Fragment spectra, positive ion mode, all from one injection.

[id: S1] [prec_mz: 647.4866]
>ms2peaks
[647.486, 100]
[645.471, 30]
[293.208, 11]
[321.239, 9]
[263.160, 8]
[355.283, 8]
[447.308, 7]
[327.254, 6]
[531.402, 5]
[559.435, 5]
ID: Ion formula probably C37H68NaO7+. A better scan would help confirm this. Retention 664 s.
Annotated peaks: m/z 647.486 precursor | m/z 559.435 C35H59O5+ (loss of C2H9NaO2) | m/z 531.402 C31H56NaO5+ | m/z 447.308 C25H44NaO5+ | m/z 355.283 C21H39O4+

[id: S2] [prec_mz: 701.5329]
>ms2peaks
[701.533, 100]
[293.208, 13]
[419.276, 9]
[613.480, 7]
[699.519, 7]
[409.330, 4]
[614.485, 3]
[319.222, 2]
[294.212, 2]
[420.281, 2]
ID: Ion formula probably C41H74NaO7+. Retention 699 s.
Annotated peaks: m/z 701.533 precursor | m/z 409.330 C25H45O4+

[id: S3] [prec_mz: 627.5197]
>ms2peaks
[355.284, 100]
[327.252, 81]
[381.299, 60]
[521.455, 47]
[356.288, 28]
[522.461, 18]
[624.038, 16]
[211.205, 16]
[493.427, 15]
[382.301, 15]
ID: No annotation. Retention 667 s.

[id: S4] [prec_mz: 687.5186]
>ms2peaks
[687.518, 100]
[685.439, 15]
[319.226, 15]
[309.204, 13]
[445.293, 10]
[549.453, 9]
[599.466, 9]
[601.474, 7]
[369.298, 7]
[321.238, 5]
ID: Ion formula probably C40H72NaO7+. A better scan would help confirm this. Retention 693 s.
Annotated peaks: m/z 687.518 precursor | m/z 599.466 C38H63O5+ (loss of C2H9NaO2) | m/z 445.293 C25H42NaO5+ | m/z 319.226 C20H31O3+

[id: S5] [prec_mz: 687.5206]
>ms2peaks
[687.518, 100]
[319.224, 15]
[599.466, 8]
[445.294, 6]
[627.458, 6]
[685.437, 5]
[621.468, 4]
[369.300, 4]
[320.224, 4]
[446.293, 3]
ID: Ion formula probably C40H72NaO7+. Retention 688 s.
Annotated peaks: m/z 687.518 precursor | m/z 627.458 C37H64NaO6+ (loss of C3H8O) | m/z 599.466 C38H63O5+ (loss of C2H9NaO2) | m/z 369.300 C22H41O4+

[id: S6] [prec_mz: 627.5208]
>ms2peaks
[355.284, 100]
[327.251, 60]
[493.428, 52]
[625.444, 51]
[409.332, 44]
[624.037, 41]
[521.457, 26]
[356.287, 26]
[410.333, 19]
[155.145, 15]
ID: No confident match or formula. Retention 664 s.

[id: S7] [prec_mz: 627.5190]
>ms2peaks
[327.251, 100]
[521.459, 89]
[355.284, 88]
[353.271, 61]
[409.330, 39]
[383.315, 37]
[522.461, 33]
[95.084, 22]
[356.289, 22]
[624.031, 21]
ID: Not annotated. Retention 671 s.

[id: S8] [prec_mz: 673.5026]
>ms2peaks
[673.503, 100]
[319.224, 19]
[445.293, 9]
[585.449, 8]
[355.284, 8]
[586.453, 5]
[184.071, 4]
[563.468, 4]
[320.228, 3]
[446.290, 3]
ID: Ion formula probably C39H70NaO7+. Retention 674 s.
Annotated peaks: m/z 673.503 precursor | m/z 445.293 C25H42NaO5+ | m/z 355.284 C21H39O4+

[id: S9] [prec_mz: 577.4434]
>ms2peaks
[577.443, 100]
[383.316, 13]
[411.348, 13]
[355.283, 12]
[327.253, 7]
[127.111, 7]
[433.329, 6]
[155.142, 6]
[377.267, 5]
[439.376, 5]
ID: Composition C33H62NaO6+; not identified further. Likely class: Glycerolipids. Retention 699 s.
Annotated peaks: m/z 577.443 precursor | m/z 433.329 C25H46NaO4+ | m/z 355.283 C21H39O4+ | m/z 327.253 C19H35O4+ | m/z 155.142 C10H19O+ | m/z 127.111 C8H15O+

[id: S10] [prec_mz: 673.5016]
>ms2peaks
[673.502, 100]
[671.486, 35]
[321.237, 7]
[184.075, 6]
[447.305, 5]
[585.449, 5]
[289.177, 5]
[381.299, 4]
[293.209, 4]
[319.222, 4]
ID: Ion formula probably C39H70NaO7+. A better scan would help confirm this. Retention 668 s.

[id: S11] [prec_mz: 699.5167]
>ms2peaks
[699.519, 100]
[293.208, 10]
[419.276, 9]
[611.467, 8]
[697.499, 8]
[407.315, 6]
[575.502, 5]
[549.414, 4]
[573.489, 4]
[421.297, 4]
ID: Not annotated. Retention 673 s.

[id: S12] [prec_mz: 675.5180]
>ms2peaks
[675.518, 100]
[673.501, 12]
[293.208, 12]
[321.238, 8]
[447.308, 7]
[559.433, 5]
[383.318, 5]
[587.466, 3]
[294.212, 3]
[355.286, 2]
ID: Composition C39H72NaO7+; not identified further. Likely class: Glycerolipids. Retention 692 s.
Annotated peaks: m/z 675.518 precursor | m/z 587.466 C37H63O5+ (loss of C2H9NaO2) | m/z 559.433 C33H60NaO5+ | m/z 447.308 C25H44NaO5+

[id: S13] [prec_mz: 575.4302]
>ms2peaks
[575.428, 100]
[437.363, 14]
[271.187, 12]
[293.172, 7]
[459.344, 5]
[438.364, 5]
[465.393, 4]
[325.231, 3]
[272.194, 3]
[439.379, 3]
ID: Likely formula C33H60O6 ([M+Na]+, ion C33H60NaO6+). Likely class: Glycerolipids. A better scan would help confirm this. Retention 676 s.
Annotated peaks: m/z 575.428 precursor | m/z 465.393 C29H53O4+ | m/z 459.344 C27H48NaO4+ | m/z 437.363 C27H49O4+ | m/z 325.231 C17H34NaO4+

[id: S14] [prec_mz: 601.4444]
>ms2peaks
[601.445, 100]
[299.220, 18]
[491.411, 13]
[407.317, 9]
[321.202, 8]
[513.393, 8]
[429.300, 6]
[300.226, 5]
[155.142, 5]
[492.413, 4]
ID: Ion formula probably C35H62NaO6+. Retention 681 s.
Annotated peaks: m/z 601.445 precursor | m/z 513.393 C33H53O4+ (loss of C2H9NaO2) | m/z 299.220 C17H31O4+ | m/z 155.142 C10H19O+

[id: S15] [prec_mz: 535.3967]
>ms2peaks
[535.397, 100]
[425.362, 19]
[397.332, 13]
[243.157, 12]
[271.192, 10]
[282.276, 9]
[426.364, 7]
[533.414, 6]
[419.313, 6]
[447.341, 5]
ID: Ion formula probably C30H56NaO6+. Retention 660 s.
Annotated peaks: m/z 535.397 precursor | m/z 425.362 C26H49O4+ | m/z 419.313 C24H44NaO4+ | m/z 243.157 C13H23O4+

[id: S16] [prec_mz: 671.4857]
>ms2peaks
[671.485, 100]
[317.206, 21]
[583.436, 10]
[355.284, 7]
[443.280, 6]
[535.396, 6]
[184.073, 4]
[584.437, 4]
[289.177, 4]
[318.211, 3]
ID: Ion formula probably C39H68NaO7+. Retention 663 s.
Annotated peaks: m/z 671.485 precursor | m/z 583.436 C37H59O5+ (loss of C2H9NaO2) | m/z 355.284 C21H39O4+

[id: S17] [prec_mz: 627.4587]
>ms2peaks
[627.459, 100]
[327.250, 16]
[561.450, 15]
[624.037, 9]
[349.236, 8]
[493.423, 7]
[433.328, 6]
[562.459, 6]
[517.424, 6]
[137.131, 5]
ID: Likely formula C37H64O6 ([M+Na]+, ion C37H64NaO6+). Likely class: Glycerolipids. A better scan would help confirm this. Retention 684 s.
Annotated peaks: m/z 627.459 precursor | m/z 561.450 C35H61O5+ (loss of C2H3NaO) | m/z 517.424 C33H57O4+ | m/z 349.236 C21H33O4+ | m/z 137.131 C10H17+

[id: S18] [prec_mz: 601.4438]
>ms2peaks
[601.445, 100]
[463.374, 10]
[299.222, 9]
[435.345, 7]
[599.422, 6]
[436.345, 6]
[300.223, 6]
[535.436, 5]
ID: Ion formula probably C35H62NaO6+. Retention 679 s.
Annotated peaks: m/z 601.445 precursor | m/z 535.436 C33H59O5+ (loss of C2H3NaO) | m/z 435.345 C27H47O4+ | m/z 299.222 C17H31O4+

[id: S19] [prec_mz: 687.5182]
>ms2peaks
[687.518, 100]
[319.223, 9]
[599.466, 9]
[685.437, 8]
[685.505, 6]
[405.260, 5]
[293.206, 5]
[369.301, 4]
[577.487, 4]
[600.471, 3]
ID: Ion formula probably C40H72NaO7+. Retention 685 s.
Annotated peaks: m/z 687.518 precursor | m/z 599.466 C38H63O5+ (loss of C2H9NaO2) | m/z 577.487 C38H66NaO2+

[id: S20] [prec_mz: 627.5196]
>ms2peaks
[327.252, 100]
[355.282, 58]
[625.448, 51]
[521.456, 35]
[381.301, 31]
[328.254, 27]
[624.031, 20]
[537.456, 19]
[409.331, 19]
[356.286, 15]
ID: Not annotated. Retention 665 s.

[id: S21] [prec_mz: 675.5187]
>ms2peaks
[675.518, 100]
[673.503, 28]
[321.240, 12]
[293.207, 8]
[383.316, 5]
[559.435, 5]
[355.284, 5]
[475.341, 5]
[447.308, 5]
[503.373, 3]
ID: Ion formula probably C39H72NaO7+. A better scan would help confirm this. Retention 691 s.

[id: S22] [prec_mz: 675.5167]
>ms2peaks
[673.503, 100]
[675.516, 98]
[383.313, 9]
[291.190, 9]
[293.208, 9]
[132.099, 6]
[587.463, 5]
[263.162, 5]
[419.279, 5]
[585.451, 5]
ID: Ion formula probably C39H72NaO7+. A better scan would help confirm this. Retention 687 s.

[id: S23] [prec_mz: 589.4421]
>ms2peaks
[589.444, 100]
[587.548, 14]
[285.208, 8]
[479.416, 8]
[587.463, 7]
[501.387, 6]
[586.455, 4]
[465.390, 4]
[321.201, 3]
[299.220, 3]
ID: Ion formula probably C34H62NaO6+. Retention 691 s.

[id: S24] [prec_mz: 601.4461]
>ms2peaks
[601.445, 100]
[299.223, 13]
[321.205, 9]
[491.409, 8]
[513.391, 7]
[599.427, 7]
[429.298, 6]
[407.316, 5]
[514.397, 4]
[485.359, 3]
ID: Composition C35H62NaO6+; not identified further. Likely class: Glycerolipids. Retention 679 s.
Annotated peaks: m/z 601.445 precursor | m/z 491.409 C31H55O4+ | m/z 485.359 C29H50NaO4+ | m/z 429.298 C25H42NaO4+ | m/z 321.205 C19H29O4+

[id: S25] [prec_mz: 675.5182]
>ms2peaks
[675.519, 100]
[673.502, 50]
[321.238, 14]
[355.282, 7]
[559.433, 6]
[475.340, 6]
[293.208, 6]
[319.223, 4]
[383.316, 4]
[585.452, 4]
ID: Ion formula probably C39H72NaO7+. A better scan would help confirm this. Retention 689 s.

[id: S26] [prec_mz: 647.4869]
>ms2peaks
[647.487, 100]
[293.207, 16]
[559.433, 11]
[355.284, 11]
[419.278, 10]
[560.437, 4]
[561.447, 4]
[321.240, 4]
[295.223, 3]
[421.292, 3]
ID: Ion formula probably C37H68NaO7+. A better scan would help confirm this. Retention 668 s.
Annotated peaks: m/z 647.487 precursor | m/z 355.284 C21H39O4+

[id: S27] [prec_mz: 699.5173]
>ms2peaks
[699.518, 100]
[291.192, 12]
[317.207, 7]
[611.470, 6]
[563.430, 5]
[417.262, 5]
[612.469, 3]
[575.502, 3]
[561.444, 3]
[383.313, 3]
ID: Unknown. Retention 686 s.

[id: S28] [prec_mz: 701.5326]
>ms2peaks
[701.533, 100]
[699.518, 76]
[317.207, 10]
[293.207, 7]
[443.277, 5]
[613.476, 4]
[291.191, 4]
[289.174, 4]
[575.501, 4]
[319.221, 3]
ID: Ion formula probably C41H74NaO7+. A better scan would help confirm this. Retention 694 s.

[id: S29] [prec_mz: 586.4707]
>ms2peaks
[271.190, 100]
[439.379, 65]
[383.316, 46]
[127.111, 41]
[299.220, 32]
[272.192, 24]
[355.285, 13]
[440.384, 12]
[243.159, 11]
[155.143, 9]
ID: By mass alone: 155.143 C10H19O+. Retention 676 s.

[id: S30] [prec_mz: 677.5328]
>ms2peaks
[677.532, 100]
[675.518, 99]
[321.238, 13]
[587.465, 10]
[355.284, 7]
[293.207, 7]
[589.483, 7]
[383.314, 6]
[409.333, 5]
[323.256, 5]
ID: Ion formula probably C39H74NaO7+. Retention 702 s.

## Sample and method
Source given for the study: food metagenome
Mass spectrometer: maXis
Material: Parmiggiano Reggiano DOP
Extract: ethanol-water (19:1)
Method: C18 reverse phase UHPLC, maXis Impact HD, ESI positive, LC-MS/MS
Dataset: GFOP - Food - Italy - Italy plate1
Keywords: food, Italy
